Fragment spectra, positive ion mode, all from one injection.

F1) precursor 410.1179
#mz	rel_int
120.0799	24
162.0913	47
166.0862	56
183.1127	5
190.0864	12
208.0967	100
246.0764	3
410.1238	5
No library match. Tentative formulas, best first: C20H21NNaO7+ (100% of fragment height). Eluted at 4.5 min.

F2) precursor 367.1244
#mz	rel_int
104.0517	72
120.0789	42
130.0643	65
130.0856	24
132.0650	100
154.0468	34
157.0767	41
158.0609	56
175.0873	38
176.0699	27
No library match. Tentative formulas, best first: C18H18F3N2O3+ (100% of fragment height). Eluted at 4.5 min.

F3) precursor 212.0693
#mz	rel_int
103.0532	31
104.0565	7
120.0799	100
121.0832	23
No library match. Tentative formulas, best first: C13H10NO2+ (65% of fragment height). If right, neutral C13H9NO2, [M+H]+. Eluted at 4.5 min.

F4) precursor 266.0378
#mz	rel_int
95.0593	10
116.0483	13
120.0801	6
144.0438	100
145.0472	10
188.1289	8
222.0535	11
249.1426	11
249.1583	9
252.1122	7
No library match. Tentative formulas, best first: C10H8N3O6+ (45% of fragment height). Eluted at 4.8 min.

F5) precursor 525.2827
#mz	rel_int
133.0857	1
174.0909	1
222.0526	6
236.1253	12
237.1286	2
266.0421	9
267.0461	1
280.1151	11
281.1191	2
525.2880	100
[M+Na]+ of C22H46O12, probably undecaethylene glycol, OCCOCCOCCOCCOCCOCCOCCOCCOCCOCCOCCO. Another ion of the same compound would help confirm this. Estimated probability 0.74. Eluted at 4.8 min.

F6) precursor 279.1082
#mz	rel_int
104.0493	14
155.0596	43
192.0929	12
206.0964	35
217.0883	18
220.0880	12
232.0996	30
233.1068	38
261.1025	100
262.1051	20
Best ion formula, uncertain: C17H15N2O2+. A better scan would help confirm this. Estimated probability 0.63. Eluted at 5.0 min.

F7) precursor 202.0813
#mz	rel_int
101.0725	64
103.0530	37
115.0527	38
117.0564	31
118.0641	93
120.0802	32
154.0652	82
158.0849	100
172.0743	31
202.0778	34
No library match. No confident formula. Eluted at 5.1 min.

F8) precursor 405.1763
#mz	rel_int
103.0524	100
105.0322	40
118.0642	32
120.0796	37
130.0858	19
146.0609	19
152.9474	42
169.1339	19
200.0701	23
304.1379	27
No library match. No confident formula. Eluted at 5.1 min.

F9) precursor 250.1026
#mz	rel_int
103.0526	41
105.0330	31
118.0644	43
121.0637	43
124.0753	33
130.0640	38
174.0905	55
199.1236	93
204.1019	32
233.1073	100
Best ion formula, uncertain: C13H16NO4+. A better scan would help confirm this. Estimated probability 0.56. Eluted at 5.2 min.

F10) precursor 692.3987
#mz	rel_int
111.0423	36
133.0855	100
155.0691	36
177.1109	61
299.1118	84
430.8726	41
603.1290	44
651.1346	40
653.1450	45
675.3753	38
Best ion formula, uncertain: C30H62NO16+. Another ion of the same compound would help confirm this. Estimated probability 0.77. Eluted at 5.2 min.

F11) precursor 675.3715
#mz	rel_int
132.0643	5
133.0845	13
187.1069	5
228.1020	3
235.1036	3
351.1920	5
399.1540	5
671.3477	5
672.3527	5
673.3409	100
Best ion formula, uncertain: C30H59O16+. A better scan would help confirm this. Much of the strong signal is not assigned to this ion. Eluted at 5.2 min.

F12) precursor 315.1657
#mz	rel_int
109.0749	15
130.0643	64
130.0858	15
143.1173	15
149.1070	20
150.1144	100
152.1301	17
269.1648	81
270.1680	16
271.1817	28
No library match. Tentative formulas, best first: C18H23N2O3+ (93% of fragment height). Eluted at 5.3 min.

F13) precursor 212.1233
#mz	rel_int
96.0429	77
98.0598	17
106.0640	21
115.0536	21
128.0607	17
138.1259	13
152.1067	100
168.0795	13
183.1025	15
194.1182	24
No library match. No confident formula. Eluted at 5.3 min.

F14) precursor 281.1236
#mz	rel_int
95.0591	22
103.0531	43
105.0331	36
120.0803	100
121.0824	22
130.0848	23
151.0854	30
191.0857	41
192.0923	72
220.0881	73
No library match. Tentative formulas, best first: C17H17N2O2+ (96% of fragment height). Eluted at 5.5 min.

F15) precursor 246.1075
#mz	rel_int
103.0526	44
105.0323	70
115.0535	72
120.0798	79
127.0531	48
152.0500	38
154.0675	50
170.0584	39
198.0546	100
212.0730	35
Best ion formula, uncertain: C12H17NNaO3+. A better scan would help confirm this. Estimated probability 0.89. Eluted at 5.5 min.

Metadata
Species: Photorhabdus or Xenorhabdus
Instrument: impact
Preparation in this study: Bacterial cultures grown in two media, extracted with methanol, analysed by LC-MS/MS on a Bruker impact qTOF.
Material: bacterial culture extract
Method: Bruker impact qTOF LC-MS/MS
Extract: methanol
Data set: PhotoXeno Thai screen
MassIVE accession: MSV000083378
